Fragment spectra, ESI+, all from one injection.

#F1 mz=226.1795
81.0698	10	C6H9+
83.0855	3	C6H11+
91.0542	8	C7H7+
100.0473	2
100.1121	7	C6H14N+
109.0648	62	C7H9O+
147.0438	3
148.0472	2
162.1361	2
166.1305	3
170.1042	2
180.1744	4	C12H22N+ (CH2O2 lost)
198.1367	3
208.0838	21
208.1411	4
208.1695	24	C13H22NO+ (H2O lost)
212.1241	2
226.1798	100	precursor
Best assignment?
C13H24NO2+; most likely C13H23NO2 as [M+H]+. No structure assigned. It comes off at 16.8 min.

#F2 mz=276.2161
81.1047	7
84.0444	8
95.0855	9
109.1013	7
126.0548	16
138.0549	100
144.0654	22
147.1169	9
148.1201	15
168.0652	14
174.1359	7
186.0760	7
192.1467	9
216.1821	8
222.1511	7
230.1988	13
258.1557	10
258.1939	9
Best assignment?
Tentative composition C14H30NO4+. This ion alone may not settle the call. It comes off at 19.2 min.

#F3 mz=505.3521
57.0336	9	C3H5O+
59.0493	100	C3H7O+
69.0700	6	C5H9+
80.9477	6
87.0442	7	C4H7O2+
89.0598	7
95.0855	8	C7H11+
97.0175	5
103.0392	7	C4H7O3+
103.0754	7	C5H11O2+
109.1012	7	C8H13+
117.0909	22	C6H13O2+
131.0703	70	C6H11O3+
311.1259	14
437.2652	6
487.2464	8
487.2807	8
487.3385	9	C30H47O5+ (H2O lost)
Identity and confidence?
Tentative composition C30H49O6+. It comes off at 19.7 min.

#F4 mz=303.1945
69.0699	10	C5H9+
95.0855	18	C7H11+
107.0855	11	C8H11+
109.1012	18	C8H13+
117.0368	13
121.1011	12	C9H13+
133.1011	13	C10H13+
135.1166	11	C10H15+
147.1166	11	C11H15+
160.0917	10
161.1324	9	C12H17+
243.1737	10	C17H23O+ (C2H4O2 lost)
257.1894	17	C18H25O+ (CH2O2 lost)
271.1684	15	C18H23O2+ (CH4O lost)
285.1478	12
285.1845	32	C19H25O2+ (H2O lost)
285.2204	21
303.1935	100	precursor
What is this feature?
Ion formula C19H27O3+; adduct and structure open. This scan alone may not settle the call. It comes off at 18.7 min.

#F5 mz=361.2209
57.0700	3
73.0647	3
81.0698	3
83.0854	3
95.0855	5	C7H11+
109.1012	5	C8H13+
123.1166	3
129.0182	100	C5H5O4+
133.1010	2
147.1169	3
149.1324	3
157.0131	10	C6H5O5+
185.0808	53	C9H13O4+
297.2208	2
325.2155	5
343.1663	3
343.2248	5
343.2628	4
What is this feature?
Likely Tributyl citrate, CCCCOC(=O)CC(O)(CC(=O)OCCCC)C(=O)OCCCC or a close isomer (C18H32O7, [M+H]+). Class: Carboxylic acids and derivatives. It comes off at 19.7 min.
Structure candidates for C18H32O7 [M+H]+, most likely first: Tributyl citrate, CCCCOC(=O)CC(O)(CC(=O)OCCCC)C(=O)OCCCC, p=0.22; tris(2-methylpropyl) 2-hydroxypropane-1,2,3-tricarboxylate, CC(C)COC(=O)CC(O)(CC(=O)OCC(C)C)C(=O)OCC(C)C, p=0.11; 5-hexoxy-3-hexoxycarbonyl-3-hydroxy-5-oxopentanoic acid, CCCCCCOC(=O)CC(O)(CC(=O)O)C(=O)OCCCCCC, p=0.07; CCCCCCOC(=O)CC(O)(CC(=O)OCCCCCC)C(=O)O, p=0.06; tributyl 1-hydroxypropane-1,2,3-tricarboxylate, CCCCOC(=O)CC(C(=O)OCCCC)C(O)C(=O)OCCCC, p=0.05; something else, p=0.49

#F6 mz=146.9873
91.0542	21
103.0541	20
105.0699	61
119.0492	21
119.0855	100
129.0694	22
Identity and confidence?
No annotation. It comes off at 19.5 min.

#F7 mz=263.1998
95.0854	27	C7H11+
107.0855	17	C8H11+
109.1011	23	C8H13+
121.1011	20	C9H13+
123.1168	16	C9H15+
133.1011	16	C10H13+
135.1167	21	C10H15+
140.9915	51
147.1167	21	C11H15+
161.1324	15	C12H17+
175.1479	15	C13H19+ (C4H8O2 lost)
189.1634	15	C14H21+ (C3H6O2 lost)
203.1794	41	C15H23+ (C2H4O2 lost)
217.1949	29	C16H25+ (CH2O2 lost)
227.1793	15	C17H23+ (2 H2O lost)
245.1537	16
245.1897	36	C17H25O+ (H2O lost)
263.1997	100	precursor
What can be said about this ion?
Ion formula C17H27O2+; adduct and structure open. It comes off at 19.2 min.

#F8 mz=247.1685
91.0542	9	C7H7+
145.1011	12	C11H13+
149.0596	28	C9H9O2+ (C7H14 lost)
159.1167	13	C12H15+ (C4H8O2 lost)
173.0961	19	C12H13O+ (C4H10O lost)
173.1325	11	C13H17+ (C3H6O2 lost)
177.0910	8	C11H13O2+ (C5H10 lost)
187.1118	18	C13H15O+ (C3H8O lost)
187.1480	28	C14H19+ (C2H4O2 lost)
201.1274	16	C14H17O+ (C2H6O lost)
201.1635	16	C15H21+ (CH2O2 lost)
205.1586	30	C14H21O+ (C2H2O lost)
215.1064	13
229.1010	50
229.1214	23
229.1585	23	C16H21O+ (H2O lost)
233.1169	44
247.1685	100	precursor
Identity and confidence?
Ion formula C16H23O2+; adduct and structure open. It comes off at 17.3 min.

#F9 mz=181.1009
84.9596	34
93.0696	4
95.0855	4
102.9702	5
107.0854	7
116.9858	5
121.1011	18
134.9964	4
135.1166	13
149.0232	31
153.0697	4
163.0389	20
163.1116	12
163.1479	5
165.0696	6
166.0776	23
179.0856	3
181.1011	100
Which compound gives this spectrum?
Tentative composition C14H13+. The call may need more than this one scan. It comes off at 17.3 min.

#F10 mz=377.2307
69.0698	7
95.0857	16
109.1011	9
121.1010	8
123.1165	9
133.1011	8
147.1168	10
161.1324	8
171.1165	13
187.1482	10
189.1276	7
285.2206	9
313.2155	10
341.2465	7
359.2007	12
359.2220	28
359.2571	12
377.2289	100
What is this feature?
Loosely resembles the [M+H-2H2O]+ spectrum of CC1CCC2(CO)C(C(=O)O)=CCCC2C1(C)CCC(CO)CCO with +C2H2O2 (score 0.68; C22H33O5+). Candidate ion formulas, none certain: C22H33O5+, score 0.89. If C22H33O5+: fragment formulas: 359.2220 C22H31O4+, 313.2155 C21H29O2+, 285.2206 C20H29O+, 189.1276 C13H17O+, 187.1482 C14H19+, 171.1165 C13H15+, 161.1324 C12H17+, 147.1168 C11H15+, 133.1011 C10H13+, 123.1165 C9H15+, 121.1010 C9H13+, 109.1011 C8H13+, 95.0857 C7H11+, 69.0698 C5H9+. Mass differences fit H2O to 359.2220, CH2O2 + H2O to 313.2155. It comes off at 18.7 min.

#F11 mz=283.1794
107.0856	3
133.1010	3
145.1014	4
177.0886	4
185.0835	4
209.1072	6	C14H13N2+ (C4H10O lost)
209.1196	7
209.1319	3
210.1276	30	C15H16N+ (C3H7NO lost)
223.1118	4
223.1476	5	C17H19+ (CH4N2O lost)
224.1306	34	C15H16N2+•
237.1273	4	C17H17O+ (CH6N2 lost)
237.1637	5
241.1220	4
265.1230	6
265.1572	7
266.1773	100	C18H22N2+•
What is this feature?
C18H23N2O+; most likely C18H22N2O as [M+H]+. No structure assigned. It comes off at 17.2 min.
Structure candidates for C18H22N2O [M+H]+, most likely first: C=C1c2[nH]c3ccccc3c2C2C(CC)C1CC[N+]2(C)[O-], p=0.14; something else, p=0.86

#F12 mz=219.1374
95.0855	12	C7H11+
99.0805	11	C6H11O+
107.0854	12	C8H11+
119.0854	16	C9H11+
121.1011	18	C9H13+ (C5H6O2 lost)
133.1010	14	C10H13+ (C4H6O2 lost)
145.1011	22	C11H13+ (C3H6O2 lost)
159.0804	11	C11H11O+ (C3H8O lost)
159.1167	35	C12H15+ (C2H4O2 lost)
161.1324	21	C12H17+ (C2H2O2 lost)
163.1117	14	C11H15O+ (C3H4O lost)
173.1323	26	C13H17+ (CH2O2 lost)
175.1480	18	C13H19+ (CO2 lost)
177.1273	23	C12H17O+ (C2H2O lost)
191.1427	12	C13H19O+ (CO lost)
201.1272	30	C14H17O+ (H2O lost)
201.1636	40
219.1378	100	precursor
What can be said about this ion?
Ion formula C14H19O2+; adduct and structure open. It comes off at 17.4 min.

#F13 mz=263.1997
83.0854	12	C6H11+
95.0855	22	C7H11+
107.0854	16	C8H11+
109.1011	18	C8H13+
119.0855	14	C9H11+
121.1011	18	C9H13+
135.1166	16	C10H15+
147.1167	17	C11H15+
161.1322	12	C12H17+
175.0573	15
189.0730	17
203.1431	13	C14H19O+ (C3H8O lost)
203.1792	25	C15H23+ (C2H4O2 lost)
217.1584	23	C15H21O+ (C2H6O lost)
227.1793	12	C17H23+ (2 H2O lost)
245.1532	33
245.1899	27	C17H25O+ (H2O lost)
263.1993	100	precursor
What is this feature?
Ion formula C17H27O2+; adduct and structure open. It comes off at 18.4 min.

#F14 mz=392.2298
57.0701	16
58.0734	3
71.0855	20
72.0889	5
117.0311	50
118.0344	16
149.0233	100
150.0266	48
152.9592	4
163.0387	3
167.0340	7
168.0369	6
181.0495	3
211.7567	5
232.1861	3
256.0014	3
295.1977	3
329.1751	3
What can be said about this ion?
Small ions: 71.0855 C5H11+, 57.0701 C4H9+. It comes off at 22.2 min.

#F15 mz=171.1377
57.0700	11	C4H9+
69.0699	15	C5H9+
72.0444	8
73.0284	9	C3H5O2+ (C7H14 lost)
83.0854	4	C6H11+ (C4H8O2 lost)
89.0708	17
93.0697	3	C7H9+ (C3H10O2 lost)
95.0855	3	C7H11+ (C3H8O2 lost)
101.0596	3	C5H9O2+ (C5H10 lost)
107.0854	3	C8H11+ (C2H8O2 lost)
111.1167	5	C8H15+ (C2H4O2 lost)
125.0960	2	C8H13O+ (C2H6O lost)
129.0697	3
135.1168	5	C10H15+ (2 H2O lost)
143.0854	11
153.1273	7	C10H17O+ (H2O lost)
156.0932	8
171.1379	100	precursor
Which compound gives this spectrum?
C10H19O2+; most likely C10H18O2 as [M+H]+. No structure assigned. It comes off at 17.7 min.

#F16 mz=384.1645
55.0544	6	C4H7+
57.0337	9	C3H5O+
59.0493	100	C3H7O+
73.0648	64	C4H9O+
74.0965	9
83.0491	12	C5H7O+
99.0806	4
101.0599	25	C5H9O2+
101.0963	4	C6H13O+
115.0756	5	C6H11O2+
117.0910	43	C6H13O2+
121.1014	3
124.9374	3
149.0232	24	C8H5O3+
175.1329	6	C9H19O3+
249.0752	10	C13H13O5+
303.1939	4
366.2119	5
Annotation?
Tentative composition C18H26NO8+. This ion alone may not settle the call. It comes off at 16.2 min.

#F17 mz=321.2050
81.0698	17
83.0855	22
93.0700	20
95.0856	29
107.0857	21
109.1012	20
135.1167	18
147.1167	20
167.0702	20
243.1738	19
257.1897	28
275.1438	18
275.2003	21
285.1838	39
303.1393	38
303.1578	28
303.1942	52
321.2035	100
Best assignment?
Mass differences fit H2O to 303.1942, 2 H2O to 285.1838, CH2O2 to 275.2003, CH2O2 + H2O to 257.1897. Small ions: 147.1167 C11H15+, 135.1167 C10H15+, 109.1012 C8H13+, 107.0857 C8H11+, 95.0856 C7H11+, 93.0700 C7H9+, 83.0855 C6H11+, 81.0698 C6H9+. It comes off at 17.2 min.

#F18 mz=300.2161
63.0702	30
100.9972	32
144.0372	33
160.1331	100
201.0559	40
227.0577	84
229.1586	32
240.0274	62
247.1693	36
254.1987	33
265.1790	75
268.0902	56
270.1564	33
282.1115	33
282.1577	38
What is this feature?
Tentative composition C16H30NO4+. It comes off at 15.9 min.

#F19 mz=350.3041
57.0700	52	C4H9+
71.0855	62	C5H11+
85.1011	38	C6H13+
89.0597	89
95.9892	5
99.1168	9	C7H15+
107.0704	6
123.1171	10	C9H15+
133.0860	16
147.1167	6	C11H15+
151.0964	100
214.0122	20
Best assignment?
Tentative composition C20H41NNaO2+. It comes off at 20.7 min.
Structure candidates for C20H41NO2 [M+Na]+, most likely first: NAE 18:0, CCCCCCCCCCCCCCCCCC(=O)NCCO, p=0.18; something else, p=0.82

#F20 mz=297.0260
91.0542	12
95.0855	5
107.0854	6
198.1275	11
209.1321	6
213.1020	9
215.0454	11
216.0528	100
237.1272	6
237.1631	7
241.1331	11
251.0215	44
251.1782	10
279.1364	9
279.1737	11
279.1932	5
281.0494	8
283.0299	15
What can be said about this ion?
Candidate ion formulas, none certain: C11H10N2O6P+, score 0.24. Mass differences fit CH2O2 to 251.0215. Small ions: 95.0855 C7H11+, 91.0542 C7H7+. It comes off at 18.6 min.

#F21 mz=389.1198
109.1012	1	C8H13+
121.1010	1	C9H13+
123.0414	2	C5H8NaO2+
133.1012	1	C10H13+
141.0522	3	C5H10NaO3+
157.1013	1	C12H13+
161.0960	1	C11H13O+
171.0050	2
177.0887	1	C9H14NaO2+
289.0679	9	C13H14NaO6+
325.1791	1
325.2152	1
353.1742	1
353.2102	1
371.1598	1
371.1826	3
371.2203	2
389.1201	100	precursor
Identity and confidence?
Tentative composition C18H22NaO8+. It comes off at 16.2 min.
Structure candidates for C18H22O8 [M+Na]+, most likely first: bis(1-ethoxy-1-oxopropan-2-yl) benzene-1,2-dicarboxylate, CCOC(=O)C(C)OC(=O)c1ccccc1C(=O)OC(C)C(=O)OCC, p=0.16; something else, p=0.84

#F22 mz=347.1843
81.0699	45	C6H9+
95.0856	30	C7H11+
99.0803	22	C6H11O+
107.0854	23	C8H11+
109.1012	32	C8H13+
119.0856	30	C9H11+
121.1011	22	C9H13+
123.1167	22	C9H15+
133.1011	20	C10H13+
147.1167	19	C11H15+
149.0233	100	C8H5O3+
174.1279	19
265.1079	74	C14H17O5+ (C6H10 lost)
301.2163	25
329.1546	26
329.2097	39
329.2459	33
347.1836	98	precursor
Best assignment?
Tentative composition C20H27O5+. It comes off at 18.8 min.

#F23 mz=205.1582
93.0699	3	C7H9+
95.0856	3	C7H11+
107.0855	4	C8H11+ (C6H10O lost)
121.1011	6	C9H13+ (C5H8O lost)
131.0854	4	C10H11+ (C4H10O lost)
135.0804	4	C9H11O+ (C5H10 lost)
135.1167	3	C10H15+ (C4H6O lost)
145.1011	9	C11H13+ (C3H8O lost)
147.1168	6	C11H15+ (C3H6O lost)
149.0961	7	C10H13O+ (C4H8 lost)
159.1169	11	C12H15+ (C2H6O lost)
161.1324	4	C12H17+ (C2H4O lost)
163.1117	5	C11H15O+ (C3H6 lost)
163.1481	3	C12H19+ (C2H2O lost)
177.1638	5	C13H21+ (CO lost)
187.1117	12
187.1481	11	C14H19+ (H2O lost)
205.1586	100	precursor
Identity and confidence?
Ion formula C14H21O+; adduct and structure open. It comes off at 17.2 min.

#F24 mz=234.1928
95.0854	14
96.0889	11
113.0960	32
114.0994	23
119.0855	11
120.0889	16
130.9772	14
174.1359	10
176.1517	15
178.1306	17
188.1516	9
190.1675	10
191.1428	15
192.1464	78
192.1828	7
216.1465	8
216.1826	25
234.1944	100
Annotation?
Ion formula C16H25O+; adduct and structure open. What was isolated is the M+1 isotope of that ion. It comes off at 18.8 min.

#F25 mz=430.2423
69.0698	3
81.0699	4
87.0804	2
95.0853	2
105.0910	11	C5H13O2+
107.0856	2
121.1014	2
127.0754	2
133.1010	2
147.1165	2
155.0702	12	C8H11O3+
169.0858	3
173.0806	4
211.0414	3
241.1431	100	C13H21O4+
395.2247	2
412.2522	4
412.2854	2
What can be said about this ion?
Tentatively CC(C)(COC(=O)C1CCCCC1C(=O)O)COC(=O)C1CCCCC1C(=O)O or a related isomer (C21H32O8, [M+NH4]+). Class: Carboxylic acids and derivatives. It comes off at 18.1 min.
Structure candidates for C21H32O8 [M+NH4]+, most likely first: CC(C)(COC(=O)C1CCCCC1C(=O)O)COC(=O)C1CCCCC1C(=O)O, p=0.39; something else, p=0.61

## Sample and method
MS platform: Q Exactive HF
Study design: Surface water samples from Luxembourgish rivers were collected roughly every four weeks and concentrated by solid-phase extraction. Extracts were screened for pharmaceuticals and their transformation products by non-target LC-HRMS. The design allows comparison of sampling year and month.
This injection: setting: river, Luxembourg monitoring; extract: solid-phase extraction (HLB disk), acetonitrile/water 10:90; method: LC-HRMS Q Exactive HF, positive mode; material: river surface water
Dataset: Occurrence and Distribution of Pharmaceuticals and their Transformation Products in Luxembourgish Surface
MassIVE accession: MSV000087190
